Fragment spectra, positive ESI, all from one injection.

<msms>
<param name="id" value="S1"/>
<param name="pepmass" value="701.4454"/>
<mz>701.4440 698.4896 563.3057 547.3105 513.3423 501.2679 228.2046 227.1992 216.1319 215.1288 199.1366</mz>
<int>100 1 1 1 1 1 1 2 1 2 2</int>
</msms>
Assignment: Best ion formula, uncertain: C35H66NaO12+. Another ion of the same compound would help confirm this. Elutes at 7.0 min.

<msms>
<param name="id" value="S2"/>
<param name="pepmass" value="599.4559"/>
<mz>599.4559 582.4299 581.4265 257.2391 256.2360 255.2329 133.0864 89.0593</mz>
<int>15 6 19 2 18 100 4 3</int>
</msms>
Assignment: Best ion formula, uncertain: C31H65O10+. The selected precursor is its M+2 isotope peak. Elutes at 6.9 min.

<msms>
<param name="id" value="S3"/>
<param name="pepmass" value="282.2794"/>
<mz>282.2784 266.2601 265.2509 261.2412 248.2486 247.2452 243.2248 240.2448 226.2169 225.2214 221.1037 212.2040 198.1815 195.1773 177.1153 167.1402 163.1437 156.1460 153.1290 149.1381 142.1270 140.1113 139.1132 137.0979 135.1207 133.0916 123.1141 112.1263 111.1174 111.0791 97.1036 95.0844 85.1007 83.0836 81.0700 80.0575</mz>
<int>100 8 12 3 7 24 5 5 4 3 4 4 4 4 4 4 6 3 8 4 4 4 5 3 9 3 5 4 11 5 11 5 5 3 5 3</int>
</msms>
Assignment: The ion is C18H36NO+. Elutes at 7.2 min.

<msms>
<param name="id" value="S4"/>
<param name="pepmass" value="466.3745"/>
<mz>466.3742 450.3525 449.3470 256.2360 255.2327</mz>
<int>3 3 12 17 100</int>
<label>"precursor" "" "C24H49O7+ (loss of NH3)" "" "C16H31O2+"</label>
</msms>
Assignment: Tentatively CCCCCCCCCCCCCC(=O)OCCOCCOCCOCCOCCO or a related isomer (C24H48O7, [M+NH4]+). Likely class: Fatty Acyls. Elutes at 7.0 min.
Possible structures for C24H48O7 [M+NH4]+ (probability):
  CCCCCCCCCCCCCC(=O)OCCOCCOCCOCCOCCO 0.67
  other 0.33

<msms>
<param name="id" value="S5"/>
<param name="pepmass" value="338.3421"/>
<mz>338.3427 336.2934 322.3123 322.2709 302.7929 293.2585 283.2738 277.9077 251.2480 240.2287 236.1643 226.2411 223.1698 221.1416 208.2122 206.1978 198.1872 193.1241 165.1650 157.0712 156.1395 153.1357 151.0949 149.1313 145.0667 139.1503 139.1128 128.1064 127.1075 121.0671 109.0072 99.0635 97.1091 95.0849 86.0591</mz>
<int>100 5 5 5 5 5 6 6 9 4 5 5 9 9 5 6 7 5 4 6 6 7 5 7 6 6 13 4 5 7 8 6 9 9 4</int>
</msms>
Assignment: The ion is C22H44NO+. A better scan would help confirm this. Elutes at 7.1 min.

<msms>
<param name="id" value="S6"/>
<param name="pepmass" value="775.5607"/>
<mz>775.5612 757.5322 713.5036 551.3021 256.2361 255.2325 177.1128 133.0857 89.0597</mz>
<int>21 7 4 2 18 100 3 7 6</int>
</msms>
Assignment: Best ion formula, uncertain: C39H81O14+. The selected precursor is its M+2 isotope peak. Elutes at 6.9 min.

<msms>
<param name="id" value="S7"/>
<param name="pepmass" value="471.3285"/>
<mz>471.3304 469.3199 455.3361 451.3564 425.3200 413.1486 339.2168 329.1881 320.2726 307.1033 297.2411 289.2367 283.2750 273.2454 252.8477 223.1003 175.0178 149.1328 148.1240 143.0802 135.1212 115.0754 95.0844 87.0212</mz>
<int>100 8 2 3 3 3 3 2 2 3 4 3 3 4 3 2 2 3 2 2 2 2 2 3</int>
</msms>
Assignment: Best ion formula, uncertain: C24H48NaO7+. Another ion of the same compound would help confirm this. Elutes at 7.3 min.

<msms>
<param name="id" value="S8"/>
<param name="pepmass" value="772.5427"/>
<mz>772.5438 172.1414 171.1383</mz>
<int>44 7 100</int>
<label>"precursor" "" "C10H19O2+"</label>
</msms>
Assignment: Tentatively CCCCCCCC(=O)OCCOCCOCCOCCOCCOCCOCCOCCOCCOCCOCCOC(=O)CCCCCCC or a related isomer (C38H74O14, [M+NH4]+). A better scan would help confirm this. Elutes at 7.0 min.
Possible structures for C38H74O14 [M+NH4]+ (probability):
  CCCCCCCC(=O)OCCOCCOCCOCCOCCOCCOCCOCCOCCOCCOCCOC(=O)CCCCCCC 0.23
  CCCCCCCCCC(=O)OCCOCCOCCOCCOCCOCCOCCOCCOCCOCCOCCOC(=O)CCCCC 0.19
  CCCCCCCC(=O)OCCOCCOCCOCCOCCOCCOCCOCCOCCOCCOCCOC(=O)C(CC)CCCC 0.11
  CCCCC(CC)C(=O)OCCOCCOCCOCCOCCOCCOCCOCCOCCOCCOCCOC(=O)C(CC)CCCC 0.04
  other 0.43

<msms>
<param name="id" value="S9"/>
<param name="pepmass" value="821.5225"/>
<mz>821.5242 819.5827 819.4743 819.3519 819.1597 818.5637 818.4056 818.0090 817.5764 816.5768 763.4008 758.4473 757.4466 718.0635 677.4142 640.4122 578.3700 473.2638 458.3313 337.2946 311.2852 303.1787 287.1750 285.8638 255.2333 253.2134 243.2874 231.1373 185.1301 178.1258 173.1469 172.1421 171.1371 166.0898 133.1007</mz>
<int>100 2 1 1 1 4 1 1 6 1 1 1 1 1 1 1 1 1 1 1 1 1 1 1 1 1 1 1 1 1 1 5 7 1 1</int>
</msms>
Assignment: The ion is C40H78NaO15+. Another ion of the same compound would help confirm this. Elutes at 7.0 min.

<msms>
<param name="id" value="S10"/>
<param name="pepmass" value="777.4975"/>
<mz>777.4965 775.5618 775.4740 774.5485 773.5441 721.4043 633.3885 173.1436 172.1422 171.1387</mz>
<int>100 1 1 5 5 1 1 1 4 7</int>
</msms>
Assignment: Best ion formula, uncertain: C38H74NaO14+. Elutes at 7.0 min.

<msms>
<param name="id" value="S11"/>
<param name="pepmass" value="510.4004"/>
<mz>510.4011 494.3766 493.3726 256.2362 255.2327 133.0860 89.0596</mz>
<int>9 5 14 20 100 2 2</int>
<label>"precursor" "" "C26H53O8+ (loss of NH3)" "" "C16H31O2+" "" ""</label>
</msms>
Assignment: Tentatively CCCCCCCCCCCCCC(=O)OCCOCCOCCOCCOCCOCCO or a related isomer (C26H52O8, [M+NH4]+). Likely class: Fatty Acyls. Elutes at 6.9 min.
Possible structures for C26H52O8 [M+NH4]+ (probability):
  CCCCCCCCCCCCCC(=O)OCCOCCOCCOCCOCCOCCO 0.60
  other 0.40

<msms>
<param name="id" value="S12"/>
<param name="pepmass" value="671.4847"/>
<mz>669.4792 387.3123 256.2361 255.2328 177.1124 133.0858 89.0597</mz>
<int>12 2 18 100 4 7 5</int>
<label>"" "" "" "C16H31O2+" "" "" ""</label>
</msms>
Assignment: Best ion formula, uncertain: C36H72KO8+. Elutes at 6.9 min.
Possible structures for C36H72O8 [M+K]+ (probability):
  CCCCCCCCCCCCCC(=O)OCCOCCOCCOCCOCCOCCOCCCCCCCCCC (in silico) 0.17
  other 0.83

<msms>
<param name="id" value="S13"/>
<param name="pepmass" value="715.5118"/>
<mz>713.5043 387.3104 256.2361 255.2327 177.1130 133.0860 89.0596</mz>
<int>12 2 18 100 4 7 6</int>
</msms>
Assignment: Fragments with one fitting formula: 89.0596 C4H9O2+. Elutes at 6.9 min.

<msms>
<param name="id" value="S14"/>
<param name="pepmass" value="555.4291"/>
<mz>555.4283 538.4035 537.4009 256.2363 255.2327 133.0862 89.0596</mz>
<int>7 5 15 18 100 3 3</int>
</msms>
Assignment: Best ion formula, uncertain: C29H61O9+. The selected precursor is its M+2 isotope peak. Elutes at 6.9 min.

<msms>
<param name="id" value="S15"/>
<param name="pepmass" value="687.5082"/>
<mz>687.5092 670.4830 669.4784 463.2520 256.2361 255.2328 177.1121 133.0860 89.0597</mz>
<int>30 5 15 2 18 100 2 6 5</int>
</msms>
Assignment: Best ion formula, uncertain: C35H73O12+. The selected precursor is its M+2 isotope peak. Elutes at 6.9 min.

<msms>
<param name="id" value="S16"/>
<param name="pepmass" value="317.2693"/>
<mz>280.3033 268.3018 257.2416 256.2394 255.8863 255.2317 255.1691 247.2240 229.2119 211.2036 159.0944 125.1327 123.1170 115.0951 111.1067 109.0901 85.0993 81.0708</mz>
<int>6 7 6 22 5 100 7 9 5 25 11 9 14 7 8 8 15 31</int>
<label>"" "" "" "" "" "C16H31O2+ (loss of C2H6O2)" "" "" "" "" "" "C9H17+" "C9H15+" "" "" "" "" ""</label>
</msms>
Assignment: Tentatively 2-(2-hydroxyethoxy)ethyl tetradecanoate, CCCCCCCCCCCCCC(=O)OCCOCCO or a related isomer (C18H36O4, [M+H]+). Likely class: Fatty Acyls. A better scan would help confirm this. Elutes at 7.0 min.
Possible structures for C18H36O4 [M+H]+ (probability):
  2-(2-hydroxyethoxy)ethyl tetradecanoate, CCCCCCCCCCCCCC(=O)OCCOCCO 0.70
  other 0.30

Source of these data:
Sample origin: Homo sapiens
MS platform: maXis impact HD
Preparation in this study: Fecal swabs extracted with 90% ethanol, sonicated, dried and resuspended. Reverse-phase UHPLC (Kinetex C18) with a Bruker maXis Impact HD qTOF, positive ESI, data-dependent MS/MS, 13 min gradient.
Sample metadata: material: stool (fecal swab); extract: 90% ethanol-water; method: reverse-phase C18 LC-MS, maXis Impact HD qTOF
Study: American Gut Phase 1 - Metabolomics
